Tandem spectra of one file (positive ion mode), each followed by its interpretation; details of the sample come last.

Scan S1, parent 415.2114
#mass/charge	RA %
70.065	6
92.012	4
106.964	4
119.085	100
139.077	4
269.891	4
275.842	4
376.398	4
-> Tentative composition C24H31O6+. RT = 607 s.
Peak assignments: 119.085 C9H11+
Candidates for C24H32O7 [M+H-H2O]+, with the chance of each: Schizandrin, COc1cc2c(c(OC)c1OC)-c1c(cc(OC)c(OC)c1OC)CC(C)(O)C(C)C2 0.30; none of these 0.70

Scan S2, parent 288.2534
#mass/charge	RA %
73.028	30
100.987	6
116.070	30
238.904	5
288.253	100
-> Ion C16H34NO3+, likely [M+H]+ of C16H33NO3; structure open. RT = 609 s.
Peak assignments: 288.253 precursor; 116.070 C5H10NO2+; 73.028 C3H5O2+

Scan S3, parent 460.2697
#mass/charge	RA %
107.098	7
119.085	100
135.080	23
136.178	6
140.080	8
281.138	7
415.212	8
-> Ranked ion formulas (unconfirmed): C26H38NO6+ (score 0.78, explains 72%). Assuming C26H38NO6+: fragments: 415.212 C24H31O6+, 281.138 C15H21O5+, 135.080 C9H11O+, 119.085 C9H11+. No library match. RT = 610 s

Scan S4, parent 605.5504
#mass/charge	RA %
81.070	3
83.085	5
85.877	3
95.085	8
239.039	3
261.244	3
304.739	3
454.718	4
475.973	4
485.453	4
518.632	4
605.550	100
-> Tentative composition C39H73O4+. RT = 611 s

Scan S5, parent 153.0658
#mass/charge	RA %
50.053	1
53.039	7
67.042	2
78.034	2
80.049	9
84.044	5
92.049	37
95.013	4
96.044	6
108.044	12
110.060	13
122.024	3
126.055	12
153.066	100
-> Likely N1-Methyl-4-pyridone-3-carboxamide, Cn1ccc(=O)c(C(N)=O)c1 (C7H8N2O2, [M+H]+). RT = 618 s.
Peak assignments: 153.066 precursor; 126.055 C6H8NO2+ (HCN lost); 122.024 C6H4NO2+ (CH5N lost); 110.060 C6H8NO+ (HNCO lost); 108.044 C6H6NO+ (CH3NO lost); 96.044 C5H6NO+ (C2H3NO lost); 95.013 C5H3O2+ (C2H6N2 lost); 92.049 C6H6N+ (CH3NO2 lost); 84.044 C4H6NO+ (C3H3NO lost); 80.049 C5H6N+ (C2H3NO2 lost); 78.034 C5H4N+ (C2H5NO2 lost); 53.039 C4H5+
Candidates for C7H8N2O2 [M+H]+, with the chance of each: N1-Methyl-4-pyridone-3-carboxamide, Cn1ccc(=O)c(C(N)=O)c1 0.77; N1-Methyl-2-pyridone-5-carboxamide, Cn1cc(C(N)=O)ccc1=O 0.19; none of these 0.04

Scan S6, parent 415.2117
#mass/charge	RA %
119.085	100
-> The ion is C24H31O6+. RT = 618 s.
Peak assignments: 119.085 C9H11+
Candidates, with the chance of each: Schizandrin, COc1cc2c(c(OC)c1OC)-c1c(cc(OC)c(OC)c1OC)CC(C)(O)C(C)C2 as [M+H-H2O]+ 0.30; CCc1ccc(C2OC3COC(c4ccc(CC)cc4)OC3C(C(O)CO)O2)cc1 as [M+H]+ 0.05; none of these 0.65

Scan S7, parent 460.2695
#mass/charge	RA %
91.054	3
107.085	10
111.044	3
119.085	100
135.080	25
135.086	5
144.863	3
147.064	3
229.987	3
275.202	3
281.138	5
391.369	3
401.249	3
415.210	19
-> Mass differences fit C2H7N to 415.210. Ranked ion formulas (unconfirmed): C26H38NO6+ (score 0.78, explains 69%). Assuming C26H38NO6+: main product ions: 415.210 C24H31O6+, 281.138 C15H21O5+, 135.080 C9H11O+, 119.085 C9H11+, 107.085 C8H11+. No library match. RT = 620 s

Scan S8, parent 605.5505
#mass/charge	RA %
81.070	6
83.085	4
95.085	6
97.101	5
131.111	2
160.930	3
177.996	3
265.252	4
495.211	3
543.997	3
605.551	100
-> Tentative composition C39H73O4+. Class: Glycerolipids. RT = 626 s.
Peak assignments: 605.551 precursor; 265.252 C18H33O+; 97.101 C7H13+; 95.085 C7H11+; 83.085 C6H11+; 81.070 C6H9+

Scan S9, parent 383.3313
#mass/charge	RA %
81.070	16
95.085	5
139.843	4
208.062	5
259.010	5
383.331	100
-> Tentative composition C27H43O+. RT = 627 s.
Peak assignments: 383.331 precursor; 95.085 C7H11+; 81.070 C6H9+
Candidates for C27H42O [M+H]+, with the chance of each: 3,5-cholestadien-7-one, CC(C)CCCC(C)C1CCC2C3C(=O)C=C4C=CCCC4(C)C3CCC12C 0.37; CC(C)CCCC(C)C1CCC2C3C(C=O)=C4C=CCCC4(C)C3CCC12C 0.12; CC(C)CCCC(C)C1CCC2C3CC=C4C(=O)C=CCC4(C)C3CCC12C 0.04; none of these 0.47

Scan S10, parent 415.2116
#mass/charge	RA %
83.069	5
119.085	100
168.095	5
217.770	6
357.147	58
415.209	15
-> Tentative composition C24H31O6+. RT = 629 s.
Peak assignments: 415.209 precursor; 119.085 C9H11+
Candidates for C24H32O7 [M+H-H2O]+, with the chance of each: Schizandrin, COc1cc2c(c(OC)c1OC)-c1c(cc(OC)c(OC)c1OC)CC(C)(O)C(C)C2 0.30; none of these 0.70

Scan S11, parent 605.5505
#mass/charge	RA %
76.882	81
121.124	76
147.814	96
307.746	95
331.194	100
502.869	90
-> Tentative composition C39H73O4+. A better scan would help confirm this. Much of the strong signal is not assigned to this ion. RT = 632 s

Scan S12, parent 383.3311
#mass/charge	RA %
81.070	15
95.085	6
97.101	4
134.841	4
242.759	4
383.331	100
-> [M+H]+ of C27H42O; best candidate, uncertain: 3,5-cholestadien-7-one, CC(C)CCCC(C)C1CCC2C3C(=O)C=C4C=CCCC4(C)C3CCC12C. Class: Steroids and steroid derivatives. RT = 633 s.
Peak assignments: 383.331 precursor; 97.101 C7H13+; 95.085 C7H11+; 81.070 C6H9+
Candidates for C27H42O [M+H]+, with the chance of each: 3,5-cholestadien-7-one, CC(C)CCCC(C)C1CCC2C3C(=O)C=C4C=CCCC4(C)C3CCC12C 0.53; CC(C)CCCC(C)C1CCC2C3CCC4=CC=CC(=O)C4(C)C3CCC12C 0.05; CC(C)CCCC(C)C1CCC2C3C(C=O)=C4C=CCCC4(C)C3CCC12C 0.05; none of these 0.37

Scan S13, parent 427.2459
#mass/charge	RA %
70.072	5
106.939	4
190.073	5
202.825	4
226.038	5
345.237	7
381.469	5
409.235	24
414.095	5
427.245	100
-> The ion is C24H36NaO5+. This ion alone may not settle the call. RT = 635 s

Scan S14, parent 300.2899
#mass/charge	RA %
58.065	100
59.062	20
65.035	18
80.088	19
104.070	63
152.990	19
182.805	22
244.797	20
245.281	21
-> The ion is C18H38NO2+. Class: Carboxylic acids and derivatives. RT = 636 s.
Peak assignments: 104.070 C4H10NO2+; 58.065 C3H8N+
Candidates for C18H38NO2 [M]+, with the chance of each: laurcetium, CCCCCCCCCCCC[N+](C)(C)CC(=O)OCC 0.20; none of these 0.80

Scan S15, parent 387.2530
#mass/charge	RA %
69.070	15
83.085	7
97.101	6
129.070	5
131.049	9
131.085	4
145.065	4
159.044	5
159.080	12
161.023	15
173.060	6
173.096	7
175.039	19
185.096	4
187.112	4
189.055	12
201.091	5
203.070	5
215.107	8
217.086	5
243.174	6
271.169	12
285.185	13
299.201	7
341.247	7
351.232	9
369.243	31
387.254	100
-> The ion is C24H35O4+. RT = 636 s.
Peak assignments: 387.254 precursor; 351.232 C24H31O2+ (2 H2O lost); 341.247 C23H33O2+ (CH2O2 lost); 299.201 C20H27O2+ (C4H8O2 lost); 285.185 C19H25O2+; 271.169 C18H23O2+; 243.174 C17H23O+; 217.086 C13H13O3+; 215.107 C14H15O2+; 203.070 C12H11O3+; 201.091 C13H13O2+; 189.055 C11H9O3+; 187.112 C13H15O+; 185.096 C13H13O+; 175.039 C10H7O3+; 173.096 C12H13O+; 173.060 C11H9O2+; 161.023 C9H5O3+; 159.080 C11H11O+; 159.044 C10H7O2+; 145.065 C10H9O+; 131.085 C10H11+; 131.049 C9H7O+; 129.070 C10H9+; 97.101 C7H13+; 83.085 C6H11+; 69.070 C5H9+

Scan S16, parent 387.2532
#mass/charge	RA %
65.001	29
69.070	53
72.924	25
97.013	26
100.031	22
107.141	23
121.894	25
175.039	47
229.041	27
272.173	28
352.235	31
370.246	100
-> The ion is C24H35O4+. A better scan would help confirm this. Much of the strong signal is not assigned to this ion. RT = 639 s

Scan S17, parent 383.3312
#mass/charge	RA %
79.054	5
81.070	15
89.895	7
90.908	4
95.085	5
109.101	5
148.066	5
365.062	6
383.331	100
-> Tentative composition C27H43O+. RT = 645 s.
Peak assignments: 383.331 precursor; 109.101 C8H13+; 95.085 C7H11+; 81.070 C6H9+; 79.054 C6H7+
Candidates for C27H42O [M+H]+, with the chance of each: 3,5-cholestadien-7-one, CC(C)CCCC(C)C1CCC2C3C(=O)C=C4C=CCCC4(C)C3CCC12C 0.42; none of these 0.58

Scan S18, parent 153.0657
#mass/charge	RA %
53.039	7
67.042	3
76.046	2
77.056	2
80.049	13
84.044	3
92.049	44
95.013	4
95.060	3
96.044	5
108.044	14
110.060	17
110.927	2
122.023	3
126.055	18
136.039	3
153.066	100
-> Likely N1-Methyl-4-pyridone-3-carboxamide, Cn1ccc(=O)c(C(N)=O)c1 (C7H8N2O2, [M+H]+). RT = 647 s.
Peak assignments: 153.066 precursor; 136.039 C7H6NO2+ (NH3 lost); 126.055 C6H8NO2+ (HCN lost); 122.023 C6H4NO2+ (CH5N lost); 110.060 C6H8NO+ (HNCO lost); 108.044 C6H6NO+ (CH3NO lost); 96.044 C5H6NO+ (C2H3NO lost); 95.060 C5H7N2+ (C2H2O2 lost); 95.013 C5H3O2+ (C2H6N2 lost); 92.049 C6H6N+ (CH3NO2 lost); 84.044 C4H6NO+ (C3H3NO lost); 80.049 C5H6N+ (C2H3NO2 lost); 53.039 C4H5+
Candidates for C7H8N2O2 [M+H]+, with the chance of each: N1-Methyl-4-pyridone-3-carboxamide, Cn1ccc(=O)c(C(N)=O)c1 0.77; N1-Methyl-2-pyridone-5-carboxamide, Cn1cc(C(N)=O)ccc1=O 0.19; none of these 0.04

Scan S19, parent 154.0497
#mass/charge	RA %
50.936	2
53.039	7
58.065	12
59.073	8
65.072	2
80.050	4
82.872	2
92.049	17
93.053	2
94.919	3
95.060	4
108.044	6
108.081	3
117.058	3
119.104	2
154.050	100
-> Ion C7H8NO3+, likely [M+H]+ of C7H7NO3; structure open. RT = 657 s

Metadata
Acquired on: Orbitrap Fusion Lumos
Run details: run type: blank; method: C18 reverse phase, positive ESI, Orbitrap Fusion Lumos
Project: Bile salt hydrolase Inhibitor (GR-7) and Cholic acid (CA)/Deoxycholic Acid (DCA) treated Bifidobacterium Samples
